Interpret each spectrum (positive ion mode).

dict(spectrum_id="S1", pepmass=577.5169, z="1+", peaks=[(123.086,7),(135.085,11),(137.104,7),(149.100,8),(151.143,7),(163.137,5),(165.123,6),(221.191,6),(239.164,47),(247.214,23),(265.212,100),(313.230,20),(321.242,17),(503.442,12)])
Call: The ion is C37H69O4+. This scan alone may not settle the call. Retention 28.5 min.

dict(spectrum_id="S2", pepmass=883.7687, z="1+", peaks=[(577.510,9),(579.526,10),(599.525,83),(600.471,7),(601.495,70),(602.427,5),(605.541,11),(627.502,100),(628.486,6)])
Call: The ion is C55H104NaO6+. This scan alone may not settle the call. Retention 28.6 min.

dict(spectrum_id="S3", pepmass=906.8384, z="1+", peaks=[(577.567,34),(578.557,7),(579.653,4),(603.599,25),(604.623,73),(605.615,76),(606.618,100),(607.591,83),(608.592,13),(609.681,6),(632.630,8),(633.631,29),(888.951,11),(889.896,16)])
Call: Tentative composition C57H110NO6+. The selected precursor is its M+2 isotope peak. Retention 28.6 min.

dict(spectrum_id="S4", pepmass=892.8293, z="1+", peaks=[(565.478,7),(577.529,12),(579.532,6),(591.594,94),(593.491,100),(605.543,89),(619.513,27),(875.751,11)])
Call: Tentative composition C56H110NO6+. Retention 28.7 min.

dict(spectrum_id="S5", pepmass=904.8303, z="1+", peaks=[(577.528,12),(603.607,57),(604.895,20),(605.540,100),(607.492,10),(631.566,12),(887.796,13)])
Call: The ion is C57H110NO6+. Retention 28.8 min.

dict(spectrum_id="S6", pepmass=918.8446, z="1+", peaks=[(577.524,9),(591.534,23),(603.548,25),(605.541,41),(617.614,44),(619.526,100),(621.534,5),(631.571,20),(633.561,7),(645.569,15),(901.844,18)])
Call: The ion is C58H112NO6+. This scan alone may not settle the call. Retention 28.8 min.

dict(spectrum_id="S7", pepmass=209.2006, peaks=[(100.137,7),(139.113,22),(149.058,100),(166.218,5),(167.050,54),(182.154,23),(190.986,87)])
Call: The ion is C13H25N2+. This scan alone may not settle the call. Much of the strong signal is not assigned to this ion. Retention 28.9 min.

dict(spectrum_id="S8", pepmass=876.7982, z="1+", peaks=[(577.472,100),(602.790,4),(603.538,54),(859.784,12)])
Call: The ion is C55H106NO6+. This scan alone may not settle the call. Retention 28.9 min.

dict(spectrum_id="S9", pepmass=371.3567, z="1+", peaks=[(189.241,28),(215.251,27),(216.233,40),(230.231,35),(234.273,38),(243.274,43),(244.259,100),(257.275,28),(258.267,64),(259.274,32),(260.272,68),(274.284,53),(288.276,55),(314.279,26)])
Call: Tentative composition C27H45+. The selected precursor is its M+2 isotope peak. Retention 29.0 min.

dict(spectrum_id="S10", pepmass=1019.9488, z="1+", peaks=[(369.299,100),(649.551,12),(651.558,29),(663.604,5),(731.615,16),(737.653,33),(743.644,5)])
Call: Tentative composition C72H123O2+. This scan alone may not settle the call. Much of the strong signal is not assigned to this ion. Retention 29.0 min.

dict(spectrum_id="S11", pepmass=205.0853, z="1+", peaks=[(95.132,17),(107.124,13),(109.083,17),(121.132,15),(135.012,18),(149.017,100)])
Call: Tentative composition C12H13O3+. Much of the strong signal is not assigned to this ion. Retention 29.1 min.

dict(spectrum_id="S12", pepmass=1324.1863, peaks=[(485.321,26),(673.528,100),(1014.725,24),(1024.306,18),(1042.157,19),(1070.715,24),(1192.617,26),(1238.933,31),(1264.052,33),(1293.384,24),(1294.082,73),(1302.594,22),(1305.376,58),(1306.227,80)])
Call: The ion is C90H156NaO4+. This ion alone may not settle the call. Retention 29.1 min.

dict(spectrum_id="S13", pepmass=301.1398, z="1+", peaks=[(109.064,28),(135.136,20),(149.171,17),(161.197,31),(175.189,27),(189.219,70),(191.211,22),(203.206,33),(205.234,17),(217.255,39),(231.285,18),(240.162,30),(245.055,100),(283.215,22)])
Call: Tentative composition C16H22NaO4+. This scan alone may not settle the call. Retention 29.1 min.

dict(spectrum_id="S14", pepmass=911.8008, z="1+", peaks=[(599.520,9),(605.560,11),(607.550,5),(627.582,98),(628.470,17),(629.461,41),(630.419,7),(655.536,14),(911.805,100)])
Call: The ion is C57H108NaO6+. This scan alone may not settle the call. Much of the strong signal is not assigned to this ion. Retention 29.2 min.

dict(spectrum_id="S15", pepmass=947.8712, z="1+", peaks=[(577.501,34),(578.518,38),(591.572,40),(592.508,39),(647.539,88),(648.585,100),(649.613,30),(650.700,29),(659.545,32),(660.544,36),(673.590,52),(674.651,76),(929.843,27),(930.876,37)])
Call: Tentative composition C59H115N2O6+. This scan alone may not settle the call. Retention 29.2 min.

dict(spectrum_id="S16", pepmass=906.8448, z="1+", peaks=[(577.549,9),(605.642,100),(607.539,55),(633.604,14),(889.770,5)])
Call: Tentative composition C57H112NO6+. This scan alone may not settle the call. Retention 29.3 min.

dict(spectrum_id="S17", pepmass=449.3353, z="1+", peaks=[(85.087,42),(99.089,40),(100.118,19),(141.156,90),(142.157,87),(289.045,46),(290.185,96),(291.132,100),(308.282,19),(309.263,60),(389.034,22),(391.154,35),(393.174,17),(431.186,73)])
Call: Tentative composition C26H45N2O4+. This scan alone may not settle the call. Much of the strong signal is not assigned to this ion. Retention 29.3 min.

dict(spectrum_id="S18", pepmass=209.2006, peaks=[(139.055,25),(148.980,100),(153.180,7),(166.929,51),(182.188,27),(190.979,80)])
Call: The ion is C13H25N2+. This scan alone may not settle the call. Much of the strong signal is not assigned to this ion. Retention 29.4 min.

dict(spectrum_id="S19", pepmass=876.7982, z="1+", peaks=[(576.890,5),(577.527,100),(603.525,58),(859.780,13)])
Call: Tentative composition C55H106NO6+. This scan alone may not settle the call. Retention 29.4 min.

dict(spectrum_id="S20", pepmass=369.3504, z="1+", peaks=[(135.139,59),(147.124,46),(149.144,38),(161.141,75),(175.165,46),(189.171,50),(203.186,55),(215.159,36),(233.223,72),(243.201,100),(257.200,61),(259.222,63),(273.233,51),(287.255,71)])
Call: The ion is C27H45+. This scan alone may not settle the call. Much of the strong signal is not assigned to this ion. Retention 29.6 min.

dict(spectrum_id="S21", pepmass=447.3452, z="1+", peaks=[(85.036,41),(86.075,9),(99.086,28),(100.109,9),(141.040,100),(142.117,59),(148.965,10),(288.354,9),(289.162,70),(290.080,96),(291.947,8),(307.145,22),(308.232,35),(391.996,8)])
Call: Tentative composition C28H47O4+. This scan alone may not settle the call. Much of the strong signal is not assigned to this ion. Retention 29.7 min.

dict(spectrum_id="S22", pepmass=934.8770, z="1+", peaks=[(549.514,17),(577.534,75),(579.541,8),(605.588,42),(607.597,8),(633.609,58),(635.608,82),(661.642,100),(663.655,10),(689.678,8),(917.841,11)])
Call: The ion is C59H116NO6+. Retention 30.0 min.

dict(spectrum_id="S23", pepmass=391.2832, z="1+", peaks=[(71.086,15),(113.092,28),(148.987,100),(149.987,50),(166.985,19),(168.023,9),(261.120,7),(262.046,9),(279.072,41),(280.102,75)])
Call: Ion C24H39O4+, likely [M+H]+ of C24H38O4; structure open. Much of the strong signal is not assigned to this ion. Retention 30.0 min.

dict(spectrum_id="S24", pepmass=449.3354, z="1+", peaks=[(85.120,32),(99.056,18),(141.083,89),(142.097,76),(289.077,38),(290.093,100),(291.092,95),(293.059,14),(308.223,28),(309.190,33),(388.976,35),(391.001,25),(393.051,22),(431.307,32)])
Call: Tentative composition C26H45N2O4+. This scan alone may not settle the call. Much of the strong signal is not assigned to this ion. Retention 30.1 min.

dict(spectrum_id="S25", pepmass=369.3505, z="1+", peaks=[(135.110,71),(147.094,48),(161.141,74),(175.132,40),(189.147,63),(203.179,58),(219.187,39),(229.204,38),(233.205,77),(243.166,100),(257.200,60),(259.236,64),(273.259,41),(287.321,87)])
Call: The ion is C27H45+. This scan alone may not settle the call. Much of the strong signal is not assigned to this ion. Retention 30.4 min.

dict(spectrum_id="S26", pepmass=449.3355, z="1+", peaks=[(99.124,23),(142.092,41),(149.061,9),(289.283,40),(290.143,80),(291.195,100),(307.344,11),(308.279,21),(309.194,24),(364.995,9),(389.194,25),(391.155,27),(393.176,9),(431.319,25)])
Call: Tentative composition C26H45N2O4+. Retention 30.5 min.

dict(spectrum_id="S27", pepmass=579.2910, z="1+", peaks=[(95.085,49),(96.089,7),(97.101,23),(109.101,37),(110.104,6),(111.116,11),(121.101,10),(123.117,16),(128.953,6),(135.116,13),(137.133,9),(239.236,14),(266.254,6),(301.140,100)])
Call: Tentative composition C32H44NaO8+. Retention 30.6 min.

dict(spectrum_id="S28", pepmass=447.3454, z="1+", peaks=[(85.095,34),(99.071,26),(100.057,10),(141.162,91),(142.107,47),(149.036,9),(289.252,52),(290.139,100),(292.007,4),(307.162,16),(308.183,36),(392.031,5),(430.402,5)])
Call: Tentative composition C28H47O4+. Much of the strong signal is not assigned to this ion. Retention 30.6 min.

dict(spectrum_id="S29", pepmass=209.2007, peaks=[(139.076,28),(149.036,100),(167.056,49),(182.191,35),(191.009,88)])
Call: No formula scored well. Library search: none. Retention 30.7 min.

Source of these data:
Organism or sample type: Homo sapiens
Preparation in this study: Modified Folch chloroform/methanol extraction of 25 µL plasma; reversed-phase CSH C18 LC with positive ESI on an LTQ Orbitrap Velos; Agilent 6560 IM-QTOF also used.
Method: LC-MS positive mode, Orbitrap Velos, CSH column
Material: plasma
Extract: modified Folch chloroform/methanol
Data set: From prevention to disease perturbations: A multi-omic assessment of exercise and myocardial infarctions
